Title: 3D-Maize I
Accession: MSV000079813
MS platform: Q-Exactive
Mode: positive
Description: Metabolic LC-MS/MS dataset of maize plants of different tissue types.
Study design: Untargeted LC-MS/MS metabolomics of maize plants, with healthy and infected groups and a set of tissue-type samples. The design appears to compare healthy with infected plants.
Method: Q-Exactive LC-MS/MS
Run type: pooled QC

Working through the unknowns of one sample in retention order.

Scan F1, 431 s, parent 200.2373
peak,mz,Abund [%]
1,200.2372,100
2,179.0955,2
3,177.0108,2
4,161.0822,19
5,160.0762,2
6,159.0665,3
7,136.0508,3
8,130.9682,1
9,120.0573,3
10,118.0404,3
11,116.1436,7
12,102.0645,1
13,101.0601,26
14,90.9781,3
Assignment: Best ion formula, uncertain: C13H30N+. The call may need more than this one scan.

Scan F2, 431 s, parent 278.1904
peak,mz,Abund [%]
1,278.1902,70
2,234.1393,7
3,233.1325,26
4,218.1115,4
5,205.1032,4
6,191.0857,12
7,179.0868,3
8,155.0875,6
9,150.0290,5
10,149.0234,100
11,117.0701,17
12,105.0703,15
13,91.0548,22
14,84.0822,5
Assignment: The ion is C20H24N+.

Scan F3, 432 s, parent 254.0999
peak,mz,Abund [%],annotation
1,254.0996,14,precursor
2,194.0788,5,C8H13NNaO3+ (loss of C2H4O2)
3,186.1124,7,C9H16NO3+ (loss of CHNaO2)
4,173.1004,11,
5,172.0968,100,C8H14NO3+ (loss of C2H3NaO2)
6,101.0601,5,C5H9O2+
7,88.0479,3,
8,87.0446,57,C4H7O2+
9,86.0606,3,
Assignment: Tentatively 2-[acetyl(2-acetyloxyethyl)amino]ethyl acetate, CC(=O)OCCN(CCOC(C)=O)C(C)=O (C10H17NO5, [M+Na]+). Likely class: Carboxylic acids and derivatives.
Structure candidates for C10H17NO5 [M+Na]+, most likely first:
2-[acetyl(2-acetyloxyethyl)amino]ethyl acetate, CC(=O)OCCN(CCOC(C)=O)C(C)=O, p=0.65
something else, p=0.35

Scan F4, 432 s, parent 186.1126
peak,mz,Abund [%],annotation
1,186.1124,50,precursor
2,165.0083,23,
3,164.9912,4,
4,162.9926,6,
5,146.9977,8,
6,144.9820,2,
7,123.9819,5,
8,123.9645,7,
9,121.9663,16,
10,102.0634,7,
11,101.0601,100,C5H9O2+ (loss of C4H7NO)
12,100.0760,5,C5H10NO+ (loss of C4H6O2)
13,88.0480,5,
14,87.0446,91,C4H7O2+ (loss of C5H9NO)
Assignment: Best ion formula, uncertain: C9H16NO3+. Another ion of the same compound would help confirm this.

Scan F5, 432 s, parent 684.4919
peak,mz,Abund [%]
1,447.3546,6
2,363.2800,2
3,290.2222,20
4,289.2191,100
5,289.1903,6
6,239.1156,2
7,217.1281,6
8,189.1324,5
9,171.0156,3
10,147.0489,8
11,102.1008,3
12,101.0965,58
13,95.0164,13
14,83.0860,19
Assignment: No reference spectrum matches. Formula: undetermined. By mass alone: 101.0965 C6H13O+, 83.0860 C6H11+.

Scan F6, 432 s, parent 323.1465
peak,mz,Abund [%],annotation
1,323.1465,100,precursor
2,255.0622,1,
3,252.1334,1,
4,251.1255,11,C12H20NaO4+ (loss of C3H4O2)
5,198.9968,1,
6,184.9811,1,
7,172.0988,1,
8,109.1021,1,C8H13+
9,95.0866,1,C7H11+
10,90.9781,5,
11,87.0452,1,C4H7O2+
12,83.0872,1,
Assignment: Best ion formula, uncertain: C15H24NaO6+. This scan alone may not settle the call.
Structure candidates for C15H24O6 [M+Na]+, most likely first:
2-[2-(2-prop-2-enoyloxypropoxy)propoxy]propyl prop-2-enoate, C=CC(=O)OCC(C)OCC(C)OCC(C)OC(=O)C=C, p=0.17
C=CC(=O)OC(C)COCC(C)OCC(C)OC(=O)C=C, p=0.05
something else, p=0.78

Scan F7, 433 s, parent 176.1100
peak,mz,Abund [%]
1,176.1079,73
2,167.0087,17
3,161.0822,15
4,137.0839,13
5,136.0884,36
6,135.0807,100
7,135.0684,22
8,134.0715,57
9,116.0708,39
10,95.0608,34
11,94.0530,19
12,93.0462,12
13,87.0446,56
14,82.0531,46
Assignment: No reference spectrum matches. Formula: undetermined.

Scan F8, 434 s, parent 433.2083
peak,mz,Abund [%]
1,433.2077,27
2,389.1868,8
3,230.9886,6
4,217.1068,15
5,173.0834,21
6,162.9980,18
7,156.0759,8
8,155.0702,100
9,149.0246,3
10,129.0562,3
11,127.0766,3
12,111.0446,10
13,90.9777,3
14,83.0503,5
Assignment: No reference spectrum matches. Formula: undetermined. By mass alone: 155.0702 C8H11O3+, 111.0446 C6H7O2+.

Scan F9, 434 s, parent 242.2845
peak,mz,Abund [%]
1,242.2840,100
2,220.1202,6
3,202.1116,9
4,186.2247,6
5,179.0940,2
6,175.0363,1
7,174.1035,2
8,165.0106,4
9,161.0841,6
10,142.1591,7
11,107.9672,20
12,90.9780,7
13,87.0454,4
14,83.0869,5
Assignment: Best ion formula, uncertain: C16H36N+.

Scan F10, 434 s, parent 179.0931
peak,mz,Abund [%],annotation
1,179.0931,19,precursor
2,162.1046,9,
3,139.0994,10,
4,139.0618,9,C5H7N4O+ (loss of C3H4)
5,138.1042,16,
6,137.0822,100,C6H9N4+ (loss of C2H2O)
7,136.0871,14,C7H10N3+ (loss of HNCO)
8,122.0715,13,C6H8N3+ (loss of C2H3NO)
9,120.0574,7,
10,112.0877,11,C5H10N3+ (loss of C3HNO)
11,110.0716,19,C5H8N3+ (loss of C3H3NO)
12,101.0611,8,
13,97.0776,10,
14,95.0609,25,C5H7N2+ (loss of C3H4N2O)
Assignment: C8H11N4O+; most likely C8H10N4O as [M+H]+. No structure assigned.

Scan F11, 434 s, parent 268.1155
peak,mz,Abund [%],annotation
1,208.0981,6,C11H14NO3+ (loss of H5NaO2)
2,194.0818,5,C10H12NO3+ (loss of CH7NaO2)
3,187.1158,12,
4,186.2218,20,
5,186.1125,100,C9H16NO3+ (loss of C2H3NaO2)
6,173.1026,6,
7,172.0968,73,C8H14NO3+ (loss of C3H5NaO2)
8,158.9659,3,
9,132.9890,5,
10,102.0643,3,
11,101.0601,60,C5H9O2+
12,98.9856,5,
13,90.9771,11,
14,87.0446,49,C4H7O2+
Assignment: C11H19NNaO5+; most likely C11H19NO5 as [M+Na]+. No structure assigned. Likely class: Carboxylic acids and derivatives. Another ion of the same compound would help confirm this.

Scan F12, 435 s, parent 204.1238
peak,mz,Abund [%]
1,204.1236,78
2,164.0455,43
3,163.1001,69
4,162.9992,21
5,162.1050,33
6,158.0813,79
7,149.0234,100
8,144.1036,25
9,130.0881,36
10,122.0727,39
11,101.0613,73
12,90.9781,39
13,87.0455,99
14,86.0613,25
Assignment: Best ion formula, uncertain: C9H18NO4+. Much of the strong signal is not assigned to this ion.

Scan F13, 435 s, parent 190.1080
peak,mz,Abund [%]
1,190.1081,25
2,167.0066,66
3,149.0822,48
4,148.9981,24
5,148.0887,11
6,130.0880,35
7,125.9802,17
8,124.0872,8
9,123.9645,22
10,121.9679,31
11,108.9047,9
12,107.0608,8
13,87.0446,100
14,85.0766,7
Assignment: Best ion formula, uncertain: C8H16NO4+. The call may need more than this one scan. Much of the strong signal is not assigned to this ion.

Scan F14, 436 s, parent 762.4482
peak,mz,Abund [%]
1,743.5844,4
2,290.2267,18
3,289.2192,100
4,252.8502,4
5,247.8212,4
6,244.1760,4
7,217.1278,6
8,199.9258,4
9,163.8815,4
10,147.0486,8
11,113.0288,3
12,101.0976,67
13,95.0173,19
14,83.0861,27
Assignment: Best ion formula, uncertain: C40H70KNO8P+. Another ion of the same compound would help confirm this.

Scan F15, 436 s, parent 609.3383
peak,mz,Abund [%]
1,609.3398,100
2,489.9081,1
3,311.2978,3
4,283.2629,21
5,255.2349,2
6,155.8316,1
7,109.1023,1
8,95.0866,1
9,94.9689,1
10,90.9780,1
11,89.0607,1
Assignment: Best ion formula, uncertain: C34H50NaO8+. This scan alone may not settle the call.

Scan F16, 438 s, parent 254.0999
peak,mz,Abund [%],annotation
1,254.0995,14,precursor
2,194.0788,5,C8H13NNaO3+ (loss of C2H4O2)
3,186.1124,7,C9H16NO3+ (loss of CHNaO2)
4,173.1004,11,
5,172.0968,100,C8H14NO3+ (loss of C2H3NaO2)
6,101.0601,4,C5H9O2+
7,88.0479,2,
8,87.0446,52,C4H7O2+
9,86.0606,3,
Assignment: Tentatively 2-[acetyl(2-acetyloxyethyl)amino]ethyl acetate, CC(=O)OCCN(CCOC(C)=O)C(C)=O (C10H17NO5, [M+Na]+). Likely class: Carboxylic acids and derivatives.
Structure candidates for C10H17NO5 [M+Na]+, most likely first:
2-[acetyl(2-acetyloxyethyl)amino]ethyl acetate, CC(=O)OCCN(CCOC(C)=O)C(C)=O, p=0.65
something else, p=0.35

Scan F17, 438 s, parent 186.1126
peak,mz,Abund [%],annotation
1,186.1124,47,precursor
2,165.0083,23,
3,164.9913,3,
4,162.9927,7,
5,146.9977,10,
6,144.9819,2,
7,123.9819,5,
8,123.9645,7,
9,121.9663,16,
10,102.0634,7,
11,101.0601,100,C5H9O2+ (loss of C4H7NO)
12,100.0761,4,C5H10NO+ (loss of C4H6O2)
13,88.0479,4,
14,87.0446,88,C4H7O2+ (loss of C5H9NO)
Assignment: Best ion formula, uncertain: C9H16NO3+. Another ion of the same compound would help confirm this.

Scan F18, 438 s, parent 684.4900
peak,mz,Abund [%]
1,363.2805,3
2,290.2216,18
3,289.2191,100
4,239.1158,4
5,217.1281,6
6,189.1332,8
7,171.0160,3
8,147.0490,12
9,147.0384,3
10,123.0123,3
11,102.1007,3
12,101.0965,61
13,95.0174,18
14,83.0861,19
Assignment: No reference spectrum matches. Formula: undetermined. By mass alone: 101.0965 C6H13O+, 83.0861 C6H11+.

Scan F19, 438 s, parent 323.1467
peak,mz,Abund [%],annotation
1,323.1465,100,precursor
2,255.0611,4,
3,251.1254,11,C12H20NaO4+ (loss of C3H4O2)
4,149.0243,1,C8H5O3+
5,121.1025,1,
6,109.1026,1,
7,101.0606,1,C5H9O2+
8,95.0869,2,
9,90.9778,4,
10,87.0453,2,
11,81.0709,2,C6H9+
Assignment: C15H24NaO6+; most likely C15H24O6 as [M+Na]+. No structure assigned.
Structure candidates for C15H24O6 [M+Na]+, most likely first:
2-[2-(2-prop-2-enoyloxypropoxy)propoxy]propyl prop-2-enoate, C=CC(=O)OCC(C)OCC(C)OCC(C)OC(=O)C=C, p=0.17
3-[3-(3-prop-2-enoyloxypropoxy)propoxy]propyl prop-2-enoate, C=CC(=O)OCCCOCCCOCCCOC(=O)C=C, p=0.05
C=CC(=O)OCCOC(=O)CCCCCCCCC(=O)O (in silico), p=0.05
8-oxo-8-(4-prop-2-enoyloxybutoxy)octanoic acid, C=CC(=O)OCCCCOC(=O)CCCCCCC(=O)O, p=0.04
C=CC(=O)OC(C)COCC(C)OCC(C)OC(=O)C=C, p=0.04
something else, p=0.65

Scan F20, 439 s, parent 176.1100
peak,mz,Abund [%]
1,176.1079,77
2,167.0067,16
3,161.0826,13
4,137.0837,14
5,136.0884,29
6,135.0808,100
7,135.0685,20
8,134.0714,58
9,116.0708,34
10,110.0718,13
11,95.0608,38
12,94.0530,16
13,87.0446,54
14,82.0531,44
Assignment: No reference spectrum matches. Formula: undetermined.

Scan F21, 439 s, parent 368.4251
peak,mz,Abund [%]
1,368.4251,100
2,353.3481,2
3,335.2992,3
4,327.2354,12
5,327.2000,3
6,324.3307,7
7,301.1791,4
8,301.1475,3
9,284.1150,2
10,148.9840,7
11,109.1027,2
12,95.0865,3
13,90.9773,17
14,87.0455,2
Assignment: Best ion formula, uncertain: C25H54N+. This scan alone may not settle the call.

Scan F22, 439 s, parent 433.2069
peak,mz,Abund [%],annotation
1,433.2071,39,precursor
2,389.1873,7,
3,298.9759,3,
4,230.9884,8,
5,217.1071,17,C10H17O5+
6,173.0807,25,C8H13O4+
7,162.9975,24,
8,156.0757,7,
9,155.0703,100,C8H11O3+
10,129.0560,3,
11,127.0768,3,
12,111.0457,14,
13,90.9775,4,
14,83.0505,7,
Assignment: Tentatively 1,4,7,14,17,20-hexaoxacyclohexacosane-8,13,21,26-tetrone, O=C1CCCCC(=O)OCCOCCOC(=O)CCCCC(=O)OCCOCCO1 (C20H32O10, [M+H]+). Likely class: Carboxylic acids and derivatives. This scan alone may not settle the call.
Structure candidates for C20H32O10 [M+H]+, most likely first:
1,4,7,14,17,20-hexaoxacyclohexacosane-8,13,21,26-tetrone, O=C1CCCCC(=O)OCCOCCOC(=O)CCCCC(=O)OCCOCCO1, p=0.60
something else, p=0.40

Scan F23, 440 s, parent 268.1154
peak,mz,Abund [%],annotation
1,268.1149,29,precursor
2,208.0979,6,C11H14NO3+ (loss of H5NaO2)
3,194.0816,5,C10H12NO3+ (loss of CH7NaO2)
4,187.1157,12,
5,186.2217,12,
6,186.1124,100,C9H16NO3+ (loss of C2H3NaO2)
7,173.1028,7,
8,172.0968,69,C8H14NO3+ (loss of C3H5NaO2)
9,158.9663,4,
10,132.9888,5,
11,101.0601,60,C5H9O2+
12,98.9845,5,
13,90.9771,13,
14,87.0446,47,C4H7O2+
Assignment: C11H19NNaO5+; most likely C11H19NO5 as [M+Na]+. No structure assigned. Likely class: Carboxylic acids and derivatives. Another ion of the same compound would help confirm this.

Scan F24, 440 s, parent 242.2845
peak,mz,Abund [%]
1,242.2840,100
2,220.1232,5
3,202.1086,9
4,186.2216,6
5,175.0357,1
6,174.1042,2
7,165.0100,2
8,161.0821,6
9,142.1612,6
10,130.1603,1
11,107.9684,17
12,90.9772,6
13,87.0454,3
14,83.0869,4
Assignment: Best ion formula, uncertain: C16H36N+.

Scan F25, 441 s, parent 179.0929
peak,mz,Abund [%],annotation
1,179.0930,17,precursor
2,162.1046,8,
3,139.0997,14,
4,139.0632,11,
5,138.1043,23,
6,138.0875,8,
7,137.0821,100,C6H9N4+ (loss of C2H2O)
8,136.0871,17,C7H10N3+ (loss of HNCO)
9,122.0716,15,C6H8N3+ (loss of C2H3NO)
10,112.0870,10,C5H10N3+ (loss of C3HNO)
11,110.0717,16,C5H8N3+ (loss of C3H3NO)
12,101.0611,9,
13,97.0765,18,C5H9N2+ (loss of C3H2N2O)
14,95.0608,29,C5H7N2+ (loss of C3H4N2O)
Assignment: Best ion formula, uncertain: C8H11N4O+. The call may need more than this one scan.

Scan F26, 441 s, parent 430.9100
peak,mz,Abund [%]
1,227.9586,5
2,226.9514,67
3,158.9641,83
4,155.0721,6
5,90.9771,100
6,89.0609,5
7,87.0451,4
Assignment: Reads as inorganic or metal-containing ion.

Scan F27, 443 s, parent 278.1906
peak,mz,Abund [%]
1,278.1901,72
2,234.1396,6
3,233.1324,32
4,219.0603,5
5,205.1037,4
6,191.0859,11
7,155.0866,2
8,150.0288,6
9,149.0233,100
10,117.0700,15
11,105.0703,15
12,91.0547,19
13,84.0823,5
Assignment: The ion is C20H24N+.

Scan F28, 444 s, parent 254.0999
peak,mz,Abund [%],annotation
1,254.0994,14,precursor
2,194.0786,6,C8H13NNaO3+ (loss of C2H4O2)
3,186.1124,8,C9H16NO3+ (loss of CHNaO2)
4,173.1003,11,
5,172.0967,100,C8H14NO3+ (loss of C2H3NaO2)
6,101.0601,4,C5H9O2+
7,88.0478,3,
8,87.0446,54,C4H7O2+
9,86.0606,2,
Assignment: Tentatively 2-[acetyl(2-acetyloxyethyl)amino]ethyl acetate, CC(=O)OCCN(CCOC(C)=O)C(C)=O (C10H17NO5, [M+Na]+). Likely class: Carboxylic acids and derivatives.
Structure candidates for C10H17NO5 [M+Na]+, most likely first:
2-[acetyl(2-acetyloxyethyl)amino]ethyl acetate, CC(=O)OCCN(CCOC(C)=O)C(C)=O, p=0.65
something else, p=0.35

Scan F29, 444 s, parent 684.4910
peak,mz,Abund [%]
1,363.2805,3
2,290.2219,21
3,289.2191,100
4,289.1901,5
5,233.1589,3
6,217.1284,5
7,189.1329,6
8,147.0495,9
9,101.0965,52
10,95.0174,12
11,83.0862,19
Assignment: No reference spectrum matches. Formula: undetermined. By mass alone: 101.0965 C6H13O+, 83.0862 C6H11+.
